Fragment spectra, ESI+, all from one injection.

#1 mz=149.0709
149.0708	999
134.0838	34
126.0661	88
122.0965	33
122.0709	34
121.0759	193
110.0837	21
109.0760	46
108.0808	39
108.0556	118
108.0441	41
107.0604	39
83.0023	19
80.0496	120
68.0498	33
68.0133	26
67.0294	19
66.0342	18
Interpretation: Best ion formula, uncertain: C8H9N2O+. Retention 704 s.
Fragment ions: 66.0342 C4H4N+ (loss of C4H5NO) | 67.0294 C3H3N2+ (loss of C5H6O) | 68.0133 C3H2NO+ (loss of C5H7N) | 68.0498 C4H6N+ (loss of C4H3NO) | 80.0496 C5H6N+ (loss of C3H3NO) | 107.0604 C6H7N2+ (loss of C2H2O) | 108.0441 C6H6NO+ (loss of C2H3N) | 121.0759 C7H9N2+ (loss of CO) | 149.0708 precursor

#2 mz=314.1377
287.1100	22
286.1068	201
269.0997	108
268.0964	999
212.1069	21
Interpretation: Likely Coumarin 314, CCOC(=O)c1cc2cc3c4c(c2oc1=O)CCCN4CCC3 (C18H19NO4, [M+H]+). Likely class: Coumarins and derivatives. Retention 319 s.
Fragment ions: 268.0964 C16H14NO3+ (loss of C2H6O) | 286.1068 C16H16NO4+ (loss of C2H4)
Chance of each structure for C18H19NO4 [M+H]+: Coumarin 314, CCOC(=O)c1cc2cc3c4c(c2oc1=O)CCCN4CCC3 (89%) | other (11%)

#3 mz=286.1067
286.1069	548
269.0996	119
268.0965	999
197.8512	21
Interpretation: C16H16NO4+; most likely C16H15NO4 as [M+H]+. No structure assigned. Retention 294 s.
Fragment ions: 268.0965 C16H14NO3+ (loss of H2O) | 286.1069 precursor
Chance of each structure for C16H15NO4 [M+H]+: Coumarin 343, O=C(O)c1cc2cc3c4c(c2oc1=O)CCCN4CCC3 (41%) | other (59%)

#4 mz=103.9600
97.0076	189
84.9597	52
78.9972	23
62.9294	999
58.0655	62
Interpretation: Likely inorganic or metal-containing ion. Retention 300 s.

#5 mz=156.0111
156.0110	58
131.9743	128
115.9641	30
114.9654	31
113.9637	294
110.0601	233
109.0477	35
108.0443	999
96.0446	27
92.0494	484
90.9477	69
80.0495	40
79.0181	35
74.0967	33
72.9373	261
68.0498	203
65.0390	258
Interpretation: C6H6NO2S+; most likely C6H5NO2S as [M+H]+. No structure assigned. Retention 149 s.
Fragment ions: 65.0390 C5H5+ (loss of CHNO2S) | 68.0498 C4H6N+ (loss of C2O2S) | 92.0494 C6H6N+ (loss of O2S) | 108.0443 C6H6NO+ (loss of OS) | 113.9637 C3NO2S+ (loss of C3H6) | 156.0110 precursor

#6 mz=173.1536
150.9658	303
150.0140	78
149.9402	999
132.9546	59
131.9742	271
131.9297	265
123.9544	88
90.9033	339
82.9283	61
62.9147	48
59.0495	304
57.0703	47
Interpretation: Ion formula C10H21O2+; adduct and structure open. This scan alone may not settle the call. Much of the strong signal is not assigned to this ion. Retention 278 s.

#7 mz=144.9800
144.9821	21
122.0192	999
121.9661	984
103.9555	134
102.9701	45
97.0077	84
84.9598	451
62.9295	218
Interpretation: Likely inorganic or metal-containing ion. Retention 49 s.

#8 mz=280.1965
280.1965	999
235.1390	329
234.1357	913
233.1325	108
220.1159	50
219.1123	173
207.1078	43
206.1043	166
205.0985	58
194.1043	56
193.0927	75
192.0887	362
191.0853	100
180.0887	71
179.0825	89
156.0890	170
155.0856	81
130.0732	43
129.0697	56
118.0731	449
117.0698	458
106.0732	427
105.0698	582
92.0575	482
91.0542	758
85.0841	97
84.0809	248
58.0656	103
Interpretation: No formula scored well. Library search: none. Retention 263 s.

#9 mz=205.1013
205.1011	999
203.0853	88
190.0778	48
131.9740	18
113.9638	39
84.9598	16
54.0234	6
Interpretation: Best ion formula, uncertain: C16H13+. Retention 261 s.

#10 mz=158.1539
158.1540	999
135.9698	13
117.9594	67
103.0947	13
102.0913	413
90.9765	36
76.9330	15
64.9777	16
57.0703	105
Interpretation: C9H20NO+; most likely C9H19NO as [M+H]+. No structure assigned. This scan alone may not settle the call. Retention 274 s.
Fragment ions: 57.0703 C4H9+ | 102.0913 C5H12NO+ (loss of C4H8) | 158.1540 precursor

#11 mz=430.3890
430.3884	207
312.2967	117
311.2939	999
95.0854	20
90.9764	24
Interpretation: Tentatively bis(2-hydroxyethyl)-methyl-(2-octadecanoyloxyethyl)azanium, CCCCCCCCCCCCCCCCCC(=O)OCC[N+](C)(CCO)CCO or a related isomer (C25H52NO4, [M]+). Retention 442 s.
Fragment ions: 311.2939 C20H39O2+ | 430.3884 precursor
Chance of each structure: bis(2-hydroxyethyl)-methyl-(2-octadecanoyloxyethyl)azanium, CCCCCCCCCCCCCCCCCC(=O)OCC[N+](C)(CCO)CCO as [M]+ (61%) | 2-(2-prop-2-enoxyethoxy)ethyl octadecanoate, C=CCOCCOCCOC(=O)CCCCCCCCCCCCCCCCC as [M+NH4]+ (4%) | 2-[2-[2-(methylamino)ethoxy]ethoxy]ethyl octadecanoate, CCCCCCCCCCCCCCCCCC(=O)OCCOCCOCCNC as [M+H]+ (3%) | other (32%)

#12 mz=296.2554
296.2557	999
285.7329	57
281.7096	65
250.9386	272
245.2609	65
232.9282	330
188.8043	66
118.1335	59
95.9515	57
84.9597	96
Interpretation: Likely inorganic or metal-containing ion. Retention 299 s.

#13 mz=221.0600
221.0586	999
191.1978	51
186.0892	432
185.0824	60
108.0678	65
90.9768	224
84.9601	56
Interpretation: C10H10ClN4+; most likely C10H9ClN4 as [M+H]+. No structure assigned. Retention 54 s.
Fragment ions: 108.0678 C6H8N2+• | 185.0824 C10H9N4+ (loss of HCl) | 186.0892 C10H10N4+• | 221.0586 precursor
Chance of each structure for C10H9ClN4 [M+H]+: 4-N-(6-chloropyridazin-3-yl)benzene-1,4-diamine, Nc1ccc(Nc2ccc(Cl)nn2)cc1 (7%) | Nc1ccc(Nc2nccc(Cl)n2)cc1 (in silico) (6%) | 4-N-(5-chloropyrimidin-2-yl)benzene-1,4-diamine, Nc1ccc(Nc2ncc(Cl)cn2)cc1 (6%) | other (81%)

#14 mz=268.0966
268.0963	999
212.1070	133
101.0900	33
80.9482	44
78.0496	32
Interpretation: Ion formula C16H14NO3+; adduct and structure open. Retention 351 s.
Fragment ions: 212.1070 C14H14NO+ (loss of C2O2) | 268.0963 precursor
Chance of each structure: Coumarin 343, O=C(O)c1cc2cc3c4c(c2oc1=O)CCCN4CCC3 as [M+H-H2O]+ (30%) | 1-(4-methoxyphenyl)-4-phenylazetidine-2,3-dione, COc1ccc(N2C(=O)C(=O)C2c2ccccc2)cc1 as [M+H]+ (4%) | other (66%)

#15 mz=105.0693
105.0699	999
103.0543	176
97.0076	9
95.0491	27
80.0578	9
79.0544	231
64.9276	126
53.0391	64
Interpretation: Ion formula C8H9+; adduct and structure open. Retention 259 s.

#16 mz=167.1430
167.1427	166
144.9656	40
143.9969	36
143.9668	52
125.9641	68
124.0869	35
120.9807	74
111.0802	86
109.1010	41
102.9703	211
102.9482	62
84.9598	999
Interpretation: Ion formula C11H19O+; adduct and structure open. This scan alone may not settle the call. Much of the strong signal is not assigned to this ion. Retention 287 s.

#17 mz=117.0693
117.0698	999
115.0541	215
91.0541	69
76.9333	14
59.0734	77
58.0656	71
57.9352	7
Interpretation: Ion formula C9H9+; adduct and structure open. Retention 260 s.

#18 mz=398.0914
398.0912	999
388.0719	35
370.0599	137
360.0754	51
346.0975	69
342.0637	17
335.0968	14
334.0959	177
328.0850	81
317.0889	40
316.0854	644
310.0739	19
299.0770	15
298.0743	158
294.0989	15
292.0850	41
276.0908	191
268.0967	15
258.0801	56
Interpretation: Mass differences fit C2H4 to 370.0599. No formula scored well. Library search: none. Retention 320 s.

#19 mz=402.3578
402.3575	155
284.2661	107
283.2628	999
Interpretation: Likely 2-hexadecanoyloxyethyl-bis(2-hydroxyethyl)-methylazanium, CCCCCCCCCCCCCCCC(=O)OCC[N+](C)(CCO)CCO or a close isomer (C23H48NO4, [M]+). Retention 397 s.
Fragment ions: 283.2628 C18H35O2+ | 402.3575 precursor
Chance of each structure: 2-hexadecanoyloxyethyl-bis(2-hydroxyethyl)-methylazanium, CCCCCCCCCCCCCCCC(=O)OCC[N+](C)(CCO)CCO as [M]+ (70%) | 2-[2-[2-(methylamino)ethoxy]ethoxy]ethyl hexadecanoate, CCCCCCCCCCCCCCCC(=O)OCCOCCOCCNC as [M+H]+ (3%) | other (27%)

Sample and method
Instrument: Q Exactive
Sample metadata: run type: standard; method: C18 reverse phase, positive mode, Q Exactive; material: sulfamethazine, sulfamethizole, sulfachloropyridazine, amitriptyline, coumarin 314
Project: ONR Primary - plasma
